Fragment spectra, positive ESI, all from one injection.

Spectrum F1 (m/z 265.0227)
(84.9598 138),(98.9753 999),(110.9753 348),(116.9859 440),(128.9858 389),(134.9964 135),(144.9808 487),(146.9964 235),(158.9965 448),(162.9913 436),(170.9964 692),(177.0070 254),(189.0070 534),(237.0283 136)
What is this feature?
Likely calcium adduct ion: CaC7H13O8+. RT 0.3 min.

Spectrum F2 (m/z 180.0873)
(100.0243 14),(136.0618 407) C5H6N5+ loss of C2H4O,(162.0773 14),(162.0913 26),(180.0880 999) C7H10N5O+ (precursor)
Annotation?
Tentative composition C7H10N5O+. RT 0.3 min.
Candidates for C7H9N5O [M+H]+, with the chance of each: 2-(6-aminopurin-9-yl)ethanol, Nc1ncnc2c1ncn2CCO: 0.29; 2-(6-imino-7H-purin-1-yl)ethanol, N=c1c2[nH]cnc2ncn1CCO: 0.11; something else: 0.60

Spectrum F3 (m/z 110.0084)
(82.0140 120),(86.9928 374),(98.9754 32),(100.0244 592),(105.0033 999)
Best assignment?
Likely magnesium adduct ion: MgC3H4NO2+. RT 0.4 min.

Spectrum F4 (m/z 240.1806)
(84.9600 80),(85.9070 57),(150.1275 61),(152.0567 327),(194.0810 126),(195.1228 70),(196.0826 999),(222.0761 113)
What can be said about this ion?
Composition C10H26NO5+; not identified further. A better scan would help confirm this. RT 0.4 min.

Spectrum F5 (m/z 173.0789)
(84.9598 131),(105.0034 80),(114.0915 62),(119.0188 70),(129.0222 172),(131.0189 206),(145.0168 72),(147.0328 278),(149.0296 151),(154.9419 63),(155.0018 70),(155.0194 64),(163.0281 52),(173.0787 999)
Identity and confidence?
No confident formula. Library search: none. RT 0.4 min.

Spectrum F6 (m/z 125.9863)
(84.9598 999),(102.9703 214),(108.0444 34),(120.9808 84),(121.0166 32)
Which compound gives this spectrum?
Likely calcium adduct ion: CaC3H4NO2+. RT 0.4 min.

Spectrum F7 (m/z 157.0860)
(83.0493 165) C5H7O+ loss of C3H6O2,(97.0286 557) C5H5O2+ loss of C3H8O,(97.0649 999) C6H9O+ loss of C2H4O2,(99.0441 175) C5H7O2+ loss of C3H6O,(110.9755 181),(111.0441 228) C6H7O2+ loss of C2H6O,(111.0808 717) C7H11O+ loss of CH2O2,(115.0868 162),(125.0235 162),(128.9859 376),(139.0392 296),(139.0755 678) C8H11O2+ loss of H2O,(146.9965 402),(157.0850 304) C8H13O3+ (precursor)
Annotation?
Ion C8H13O3+, likely [M+H]+ of C8H12O3; structure open. RT 0.4 min.

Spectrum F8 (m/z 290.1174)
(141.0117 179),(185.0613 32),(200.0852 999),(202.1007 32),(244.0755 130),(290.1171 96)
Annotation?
Precursor loses C2H6O to 244.0755. Ranked ion formulas (unconfirmed): C11H20N3O4S+ (score 0.78, explains 87%). If right, neutral C11H19N3O4S, [M+H]+. Assuming C11H20N3O4S+: peaks explained: 244.0755 C9H14N3O3S+, 200.0852 C8H14N3OS+, 141.0117 C5H5N2OS+. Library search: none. RT 0.4 min.

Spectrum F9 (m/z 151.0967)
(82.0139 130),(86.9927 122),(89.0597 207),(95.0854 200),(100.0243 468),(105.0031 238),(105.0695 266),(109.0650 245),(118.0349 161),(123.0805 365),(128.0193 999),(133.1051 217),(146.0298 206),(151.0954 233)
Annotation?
Tentative composition C6H15O4+. Much of the strong signal is not assigned to this ion. RT 0.4 min.

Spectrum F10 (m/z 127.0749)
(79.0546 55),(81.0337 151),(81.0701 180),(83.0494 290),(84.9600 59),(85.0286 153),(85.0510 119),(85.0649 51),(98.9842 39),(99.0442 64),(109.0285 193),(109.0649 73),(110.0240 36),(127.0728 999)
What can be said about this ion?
Precursor loses H2O to 109.0649, C3H6 to 85.0286, CH2O2 to 81.0701, C2H6O to 81.0337. Low-mass fragments fit 109.0649 C7H9O+, 99.0442 C5H7O2+, 85.0649 C5H9O+, 85.0286 C4H5O2+, 83.0494 C5H7O+, 81.0701 C6H9+, 81.0337 C5H5O+, 79.0546 C6H7+. No confident formula. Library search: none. RT 0.4 min.

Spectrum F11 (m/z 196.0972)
(124.0393 256) C6H6NO2+ loss of C4H8O,(152.0567 54),(152.0705 30),(168.0656 999) C8H10NO3+ loss of C2H4,(172.9418 47),(178.0861 32),(190.9531 52),(196.0970 829) C10H14NO3+ (precursor)
Annotation?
Ion C10H14NO3+, likely [M]+ of C10H14NO3; structure open. RT 0.5 min.
Candidates for C10H14NO3 [M]+, with the chance of each: CCOC(=O)c1ccc[n+](CCO)c1 (in silico): 0.17; CCOC(=O)c1cc[n+](CCO)cc1 (in silico): 0.04; something else: 0.79

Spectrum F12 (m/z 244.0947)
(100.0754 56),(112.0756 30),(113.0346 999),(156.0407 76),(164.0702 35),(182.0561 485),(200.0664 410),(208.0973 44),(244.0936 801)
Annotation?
Composition C12H15NNaO3+; not identified further. Another ion of the same compound would help confirm this. RT 0.5 min.

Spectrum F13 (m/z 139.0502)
(79.0544 38),(83.0492 55) C5H7O+ loss of CN2O,(91.0543 33),(93.0448 57) C5H5N2+ loss of CH2O2,(93.0699 149),(95.0492 54),(95.0603 40),(97.0648 175),(111.0441 63),(111.0805 130),(121.0397 999) C6H5N2O+ loss of H2O,(121.0645 80),(139.0499 339) C6H7N2O2+ (precursor)
Identity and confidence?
Tentatively Urocanic acid, O=C(O)C=Cc1cnc[nH]1 (C6H6N2O2, [M+H]+). RT 0.5 min.
Candidates for C6H6N2O2 [M+H]+, with the chance of each: Urocanic acid, O=C(O)C=Cc1cnc[nH]1: 0.65; something else: 0.35

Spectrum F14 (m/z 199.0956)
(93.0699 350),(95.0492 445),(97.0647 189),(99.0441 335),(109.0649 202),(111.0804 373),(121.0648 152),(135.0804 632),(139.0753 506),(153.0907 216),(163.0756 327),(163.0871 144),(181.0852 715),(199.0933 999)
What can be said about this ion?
Precursor loses H2O to 181.0852, CH2O2 to 153.0907, C2H4O2 to 139.0753, CH2O2 + H2O to 135.0804. Low-mass fragments fit 135.0804 C9H11O+, 121.0648 C8H9O+, 111.0804 C7H11O+, 109.0649 C7H9O+, 99.0441 C5H7O2+, 97.0647 C6H9O+, 95.0492 C6H7O+, 93.0699 C7H9+. No confident formula. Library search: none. RT 0.5 min.

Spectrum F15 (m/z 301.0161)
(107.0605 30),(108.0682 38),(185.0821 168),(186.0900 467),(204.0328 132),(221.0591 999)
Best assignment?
Precursor loses SO3 to 221.0591. Ranked ion formulas (unconfirmed): C10H10ClN4O3S+ (score 0.39, explains 80%). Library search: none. RT 0.5 min.

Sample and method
Species named by the depositors: Homo sapiens
Acquired on: Q Exactive
This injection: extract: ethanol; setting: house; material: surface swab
Data set: Homechem LCMS data
MassIVE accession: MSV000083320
